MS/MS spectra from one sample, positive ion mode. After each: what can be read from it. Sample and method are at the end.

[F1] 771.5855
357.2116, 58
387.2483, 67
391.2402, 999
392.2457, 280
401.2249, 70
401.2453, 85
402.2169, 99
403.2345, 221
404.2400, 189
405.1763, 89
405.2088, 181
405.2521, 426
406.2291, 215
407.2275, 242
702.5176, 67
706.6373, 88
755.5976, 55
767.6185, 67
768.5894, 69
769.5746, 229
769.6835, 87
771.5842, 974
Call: Tentative composition C44H84O8P+. This ion alone may not settle the call. Elutes at 687 s.

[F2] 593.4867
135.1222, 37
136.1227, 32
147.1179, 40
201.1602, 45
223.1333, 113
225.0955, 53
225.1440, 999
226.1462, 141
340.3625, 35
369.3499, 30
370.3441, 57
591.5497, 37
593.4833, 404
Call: Tentative composition C38H66NaO3+. Elutes at 689 s.
Peaks:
593.4833 precursor
225.1440 C11H22NaO3+
223.1333 C13H19O3+

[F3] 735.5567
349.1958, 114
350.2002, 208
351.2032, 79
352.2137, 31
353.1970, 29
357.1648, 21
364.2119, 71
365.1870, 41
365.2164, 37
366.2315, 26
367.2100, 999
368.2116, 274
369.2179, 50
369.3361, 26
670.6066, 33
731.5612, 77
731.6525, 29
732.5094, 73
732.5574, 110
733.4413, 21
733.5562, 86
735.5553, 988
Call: Candidate ion formulas, none certain: C40H79O11+ (66% of fragment height). Elutes at 690 s.

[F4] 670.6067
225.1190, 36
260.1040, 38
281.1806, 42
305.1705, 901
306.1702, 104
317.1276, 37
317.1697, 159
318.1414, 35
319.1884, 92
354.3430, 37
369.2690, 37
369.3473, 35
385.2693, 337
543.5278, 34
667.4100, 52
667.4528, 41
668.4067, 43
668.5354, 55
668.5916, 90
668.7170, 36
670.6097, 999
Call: Tentative composition C44H80NO3+. This scan alone may not settle the call. Much of the strong signal is not assigned to this ion. Elutes at 691 s.

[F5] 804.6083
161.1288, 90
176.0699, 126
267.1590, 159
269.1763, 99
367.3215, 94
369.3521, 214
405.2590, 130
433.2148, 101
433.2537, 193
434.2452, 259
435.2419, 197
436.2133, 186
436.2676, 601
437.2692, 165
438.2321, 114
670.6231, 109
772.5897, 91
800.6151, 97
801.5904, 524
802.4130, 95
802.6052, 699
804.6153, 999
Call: Not annotated. Elutes at 692 s.

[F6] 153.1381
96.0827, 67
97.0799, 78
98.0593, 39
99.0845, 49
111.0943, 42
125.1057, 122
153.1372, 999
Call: Tentative composition C9H17N2+. This scan alone may not settle the call. Elutes at 700 s.

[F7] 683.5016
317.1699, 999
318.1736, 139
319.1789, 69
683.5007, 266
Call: Candidate ion formulas, none certain: C39H72O7P+ (95% of fragment height). Elutes at 708 s.

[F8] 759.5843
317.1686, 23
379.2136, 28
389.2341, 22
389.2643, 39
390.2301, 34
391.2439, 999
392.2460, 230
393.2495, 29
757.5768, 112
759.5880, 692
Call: Candidate ion formulas, none certain: C43H84O8P+ (91% of fragment height). Elutes at 715 s.

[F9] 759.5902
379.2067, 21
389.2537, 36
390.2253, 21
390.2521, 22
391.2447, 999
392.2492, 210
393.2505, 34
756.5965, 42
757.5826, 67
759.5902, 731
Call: Candidate ion formulas, none certain: C43H83O10+ (90% of fragment height). Elutes at 716 s.

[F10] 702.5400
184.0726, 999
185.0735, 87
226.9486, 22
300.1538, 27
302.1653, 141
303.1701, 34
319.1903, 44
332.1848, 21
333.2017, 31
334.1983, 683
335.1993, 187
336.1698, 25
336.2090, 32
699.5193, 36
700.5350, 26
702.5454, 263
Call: Tentative composition C39H77NO7P+. Elutes at 726 s.
Peaks:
702.5454 precursor
334.1983 C19H28NO4+
319.1903 C19H27O4+
184.0726 C5H15NO4P+

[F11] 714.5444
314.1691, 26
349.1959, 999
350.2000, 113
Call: Candidate ion formulas, none certain: C40H76NO9+ (100% of fragment height); C40H77NO7P+ (100% of fragment height). Elutes at 727 s.

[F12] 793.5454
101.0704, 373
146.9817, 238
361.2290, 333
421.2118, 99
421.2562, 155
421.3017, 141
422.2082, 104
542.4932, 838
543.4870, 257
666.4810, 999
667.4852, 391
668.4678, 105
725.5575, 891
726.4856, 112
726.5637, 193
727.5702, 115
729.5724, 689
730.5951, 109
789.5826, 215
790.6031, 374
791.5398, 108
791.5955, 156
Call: Low-mass fragments fit 101.0704 C4H9N2O+. Elutes at 729 s.

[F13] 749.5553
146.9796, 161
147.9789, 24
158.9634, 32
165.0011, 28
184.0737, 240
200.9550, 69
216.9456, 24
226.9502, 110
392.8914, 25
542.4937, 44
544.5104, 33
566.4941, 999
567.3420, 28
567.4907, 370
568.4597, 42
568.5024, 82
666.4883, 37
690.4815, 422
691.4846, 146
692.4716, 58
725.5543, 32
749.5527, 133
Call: Precursor loses C3H9N to 690.4815. Candidate ion formulas, none certain: C41H79N2NaO6P+ (84% of fragment height). Elutes at 740 s.

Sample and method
Source given for the study: animalia
Mass spectrometer: maXis
Preparation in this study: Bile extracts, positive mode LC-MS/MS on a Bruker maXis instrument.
Material: intestine
Method: positive mode LC-MS/MS, maXis
Dataset: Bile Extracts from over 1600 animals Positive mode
Tags: Bile Acids, Animals, Bile Salts
